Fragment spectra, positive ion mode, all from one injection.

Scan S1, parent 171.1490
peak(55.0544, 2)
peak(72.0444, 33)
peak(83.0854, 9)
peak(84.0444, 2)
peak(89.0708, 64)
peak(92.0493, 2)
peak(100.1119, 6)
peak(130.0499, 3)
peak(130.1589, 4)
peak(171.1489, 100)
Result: Tentatively 3-Cyclohexyl-1,1-dimethylurea, CN(C)C(=O)NC1CCCCC1 (C9H18N2O, [M+H]+). (p = 0.52). RT = 722 s.
Structure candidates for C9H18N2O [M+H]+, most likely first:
- 3-Cyclohexyl-1,1-dimethylurea, CN(C)C(=O)NC1CCCCC1 0.52
- something else 0.48
Assigned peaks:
- 72.0444: C3H6NO+ loss of C6H13N
- 83.0854: C6H11+ loss of C3H8N2O
- 89.0708: C3H9N2O+ loss of C6H10
- 100.1119: C6H14N+ loss of C3H5NO
- 171.1489: C9H19N2O+ (precursor)

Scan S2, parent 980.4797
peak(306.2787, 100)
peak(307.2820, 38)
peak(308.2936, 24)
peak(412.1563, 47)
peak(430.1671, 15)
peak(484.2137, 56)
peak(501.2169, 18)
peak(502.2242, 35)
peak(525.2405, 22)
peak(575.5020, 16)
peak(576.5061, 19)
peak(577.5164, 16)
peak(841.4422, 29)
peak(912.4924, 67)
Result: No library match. No confident formula. RT = 723 s

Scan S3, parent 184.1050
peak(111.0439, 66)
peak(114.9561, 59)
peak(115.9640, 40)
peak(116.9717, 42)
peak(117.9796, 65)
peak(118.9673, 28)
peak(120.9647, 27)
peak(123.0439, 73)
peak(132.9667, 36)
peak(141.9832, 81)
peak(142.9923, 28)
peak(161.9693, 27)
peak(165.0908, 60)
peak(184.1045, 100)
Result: Tentative composition C10H15O3+. What was isolated is the M+1 isotope of that ion. RT = 729 s

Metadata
Source: Alternaria
Acquired on: Q Exactive
Preparation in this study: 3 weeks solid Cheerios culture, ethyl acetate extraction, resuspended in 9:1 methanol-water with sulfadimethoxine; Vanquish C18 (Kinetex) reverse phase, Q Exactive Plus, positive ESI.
Material: fungal culture extract
Extract: ethyl acetate
Time: 3 weeks
Method: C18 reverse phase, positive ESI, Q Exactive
Dataset: Chemical and Genetic Fungal Diversity
Keywords: LCMS, ALTERNARIA
